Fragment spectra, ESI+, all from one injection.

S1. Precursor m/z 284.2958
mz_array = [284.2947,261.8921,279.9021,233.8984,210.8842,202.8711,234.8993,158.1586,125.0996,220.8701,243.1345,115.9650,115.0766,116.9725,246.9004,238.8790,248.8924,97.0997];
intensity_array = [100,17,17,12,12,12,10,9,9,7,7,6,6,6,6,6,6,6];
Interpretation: Ion formula probably C18H38NO+. This scan alone may not settle the call. RT = 10.7 min

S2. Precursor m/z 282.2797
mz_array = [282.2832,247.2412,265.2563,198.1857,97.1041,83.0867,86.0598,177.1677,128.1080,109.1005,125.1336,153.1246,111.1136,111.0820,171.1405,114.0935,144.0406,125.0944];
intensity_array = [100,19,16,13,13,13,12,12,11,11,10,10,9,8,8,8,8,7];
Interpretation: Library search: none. No formula scored well. RT = 9.9 min

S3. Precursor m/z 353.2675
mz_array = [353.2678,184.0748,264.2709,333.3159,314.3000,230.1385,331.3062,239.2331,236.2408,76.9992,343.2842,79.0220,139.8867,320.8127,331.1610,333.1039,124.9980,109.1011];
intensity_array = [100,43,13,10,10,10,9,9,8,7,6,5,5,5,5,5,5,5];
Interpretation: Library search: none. No formula scored well. RT = 9.8 min

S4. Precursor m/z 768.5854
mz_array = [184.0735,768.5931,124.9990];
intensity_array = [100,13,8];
ann = ["C5H15NO4P+","precursor","C2H6O4P+"]
Interpretation: Probably PC O-36:4, C44H82NO7P, as [M+H]+. This scan alone may not settle the call. RT = 10.2 min

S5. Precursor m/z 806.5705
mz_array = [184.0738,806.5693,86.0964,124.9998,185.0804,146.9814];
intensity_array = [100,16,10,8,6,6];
ann = ["C5H15NO4P+","precursor","C5H12N+","C2H6O4P+","C9H13O4+",""]
Interpretation: Probably PC 38:6, C46H80NO8P, as [M+H]+. RT = 10.1 min

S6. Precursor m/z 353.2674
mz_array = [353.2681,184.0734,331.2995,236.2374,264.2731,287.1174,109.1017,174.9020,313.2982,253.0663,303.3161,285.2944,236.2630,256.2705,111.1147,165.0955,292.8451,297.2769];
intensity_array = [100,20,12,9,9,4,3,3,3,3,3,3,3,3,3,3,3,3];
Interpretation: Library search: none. No formula scored well. RT = 9.8 min

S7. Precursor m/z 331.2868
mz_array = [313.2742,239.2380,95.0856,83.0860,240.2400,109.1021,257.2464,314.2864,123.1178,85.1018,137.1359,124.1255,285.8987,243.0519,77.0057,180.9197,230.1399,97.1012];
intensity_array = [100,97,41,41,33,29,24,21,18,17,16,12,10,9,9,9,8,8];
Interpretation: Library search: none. No formula scored well. RT = 9.8 min

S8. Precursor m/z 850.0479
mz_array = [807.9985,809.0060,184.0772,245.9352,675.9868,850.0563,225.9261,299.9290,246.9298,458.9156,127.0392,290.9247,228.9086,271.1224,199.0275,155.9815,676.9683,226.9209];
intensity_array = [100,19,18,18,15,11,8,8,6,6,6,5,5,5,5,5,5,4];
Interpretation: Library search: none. No formula scored well. Neutral losses: C3H6 to 807.9985. RT = 9.7 min

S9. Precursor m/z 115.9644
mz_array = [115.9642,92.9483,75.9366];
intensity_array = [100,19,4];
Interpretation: Likely inorganic or metal-containing ion. This scan alone may not settle the call. RT = 10.7 min

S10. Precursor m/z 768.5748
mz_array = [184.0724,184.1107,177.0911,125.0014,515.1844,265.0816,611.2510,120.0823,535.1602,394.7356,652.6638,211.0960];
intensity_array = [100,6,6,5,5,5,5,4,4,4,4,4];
ann = ["C5H15NO4P+","C6H19NO3P+","C11H13O2+","","","","","","","","","C11H15O4+"]
Interpretation: Ion formula probably C40H83NO10P+. RT = 10.0 min

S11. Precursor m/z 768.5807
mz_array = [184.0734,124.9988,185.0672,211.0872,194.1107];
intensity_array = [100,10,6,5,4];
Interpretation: Ion formula probably C44H81NO7P+. Likely class: Glycerophospholipids. The selected precursor is its M+2 isotope peak. RT = 10.2 min

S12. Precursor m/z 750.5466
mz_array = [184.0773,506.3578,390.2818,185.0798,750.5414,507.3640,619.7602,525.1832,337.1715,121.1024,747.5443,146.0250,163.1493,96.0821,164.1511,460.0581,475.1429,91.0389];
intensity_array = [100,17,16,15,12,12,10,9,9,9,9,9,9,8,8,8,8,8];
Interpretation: Ion formula C43H77NO7P+; adduct and structure open. This scan alone may not settle the call. RT = 10.2 min

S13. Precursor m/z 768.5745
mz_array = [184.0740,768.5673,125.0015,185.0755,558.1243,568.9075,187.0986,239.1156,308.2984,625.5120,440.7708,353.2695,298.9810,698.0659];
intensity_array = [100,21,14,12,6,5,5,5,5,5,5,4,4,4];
ann = ["C5H15NO4P+","precursor","","","","","","","","","","C21H37O4+","",""]
Interpretation: Ion formula probably C40H83NO10P+. RT = 9.8 min

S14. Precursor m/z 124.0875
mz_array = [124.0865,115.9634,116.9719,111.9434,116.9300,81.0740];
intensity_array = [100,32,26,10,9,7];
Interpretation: Likely inorganic or metal-containing ion. RT = 10.4 min

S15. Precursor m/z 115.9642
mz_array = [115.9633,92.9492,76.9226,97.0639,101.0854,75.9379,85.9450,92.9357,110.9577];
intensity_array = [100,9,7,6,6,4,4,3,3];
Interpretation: Likely inorganic or metal-containing ion. RT = 10.2 min

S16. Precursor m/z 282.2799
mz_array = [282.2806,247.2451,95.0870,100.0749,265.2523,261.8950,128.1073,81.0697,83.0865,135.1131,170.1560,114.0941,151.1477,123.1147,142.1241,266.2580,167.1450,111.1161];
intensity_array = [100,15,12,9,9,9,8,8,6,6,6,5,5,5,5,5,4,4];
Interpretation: Ion formula C18H36NO+; adduct and structure open. RT = 9.9 min

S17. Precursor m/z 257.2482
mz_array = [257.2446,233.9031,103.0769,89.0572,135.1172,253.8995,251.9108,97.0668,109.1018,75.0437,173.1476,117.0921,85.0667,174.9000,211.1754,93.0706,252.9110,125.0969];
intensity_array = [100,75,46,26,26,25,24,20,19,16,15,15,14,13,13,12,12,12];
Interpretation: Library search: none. No formula scored well. RT = 10.5 min

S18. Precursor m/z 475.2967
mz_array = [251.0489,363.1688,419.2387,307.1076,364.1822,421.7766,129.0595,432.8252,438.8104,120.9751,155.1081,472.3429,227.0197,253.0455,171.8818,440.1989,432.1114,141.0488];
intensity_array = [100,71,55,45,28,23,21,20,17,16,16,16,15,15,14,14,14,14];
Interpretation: Ion formula probably C28H44O4P+. RT = 10.1 min

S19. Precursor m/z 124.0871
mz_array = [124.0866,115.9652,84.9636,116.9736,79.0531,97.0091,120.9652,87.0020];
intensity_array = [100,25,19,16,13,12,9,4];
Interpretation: Ion formula probably C6H10N3+. RT = 10.5 min

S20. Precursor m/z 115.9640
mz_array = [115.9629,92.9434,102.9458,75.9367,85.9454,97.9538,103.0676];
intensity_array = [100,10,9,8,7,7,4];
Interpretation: Likely inorganic or metal-containing ion. RT = 10.1 min

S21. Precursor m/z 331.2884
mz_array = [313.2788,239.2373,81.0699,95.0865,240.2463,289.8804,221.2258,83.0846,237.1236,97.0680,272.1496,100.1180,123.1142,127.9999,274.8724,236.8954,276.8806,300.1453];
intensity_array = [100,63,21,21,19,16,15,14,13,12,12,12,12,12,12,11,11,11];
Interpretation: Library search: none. No formula scored well. Neutral losses: H2O to 313.2788. RT = 9.9 min

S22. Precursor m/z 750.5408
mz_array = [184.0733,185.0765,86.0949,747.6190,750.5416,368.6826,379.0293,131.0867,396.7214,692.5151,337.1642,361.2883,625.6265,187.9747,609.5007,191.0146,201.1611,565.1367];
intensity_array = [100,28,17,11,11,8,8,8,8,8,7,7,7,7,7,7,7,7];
ann = ["C5H15NO4P+","","","","precursor","","","","","","","","","C5H3NO5P+","C37H70O4P+","","",""]
Interpretation: Ion formula probably C43H77NO7P+. Likely class: Glycerophospholipids. RT = 10.4 min

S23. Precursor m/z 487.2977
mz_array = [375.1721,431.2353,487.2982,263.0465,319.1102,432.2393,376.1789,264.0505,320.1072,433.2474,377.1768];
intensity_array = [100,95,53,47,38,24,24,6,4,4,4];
ann = ["C21H28O4P+","C25H36O4P+ (C4H8 lost)","precursor","C13H12O4P+","C17H20O4P+","","C21H29O4P+•","","","",""]
Interpretation: Tentatively CC(C)(C)c1cc2c(c(C(C)(C)C)c1)OP(=O)(O)Oc1c(cc(C(C)(C)C)cc1C(C)(C)C)C2 (C29H43O4P, [M+H]+). Likely class: Organic phosphoric acids and derivatives. RT = 9.7 min.
Chance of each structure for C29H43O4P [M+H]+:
  CC(C)(C)c1cc2c(c(C(C)(C)C)c1)OP(=O)(O)Oc1c(cc(C(C)(C)C)cc1C(C)(C)C)C2: 0.56
  COP1(=O)Oc2c(cc(C(C)(C)C)cc2C(C)(C)C)-c2cc(C(C)(C)C)cc(C(C)(C)C)c2O1: 0.03
  CC(C)(C)c1cc(C(C)(C)C)c2cc1Cc1cc(c(C(C)(C)C)cc1C(C)(C)C)OP(=O)(O)O2: 0.03
  not listed: 0.38

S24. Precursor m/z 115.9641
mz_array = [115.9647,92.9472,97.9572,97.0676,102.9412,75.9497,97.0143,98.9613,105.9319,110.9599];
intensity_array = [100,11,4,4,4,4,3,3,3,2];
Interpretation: Likely inorganic or metal-containing ion. RT = 10.1 min

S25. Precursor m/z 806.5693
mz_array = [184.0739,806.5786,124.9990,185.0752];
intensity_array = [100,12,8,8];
ann = ["C5H15NO4P+","precursor","C2H6O4P+",""]
Interpretation: Likely formula C46H80NO8P ([M+H]+, ion C46H81NO8P+). Likely class: Glycerophospholipids. RT = 10.1 min

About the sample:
Mass spectrometer: maXis 4G
Run type: blank
Study: Nobel twin study blood plasma
Accession: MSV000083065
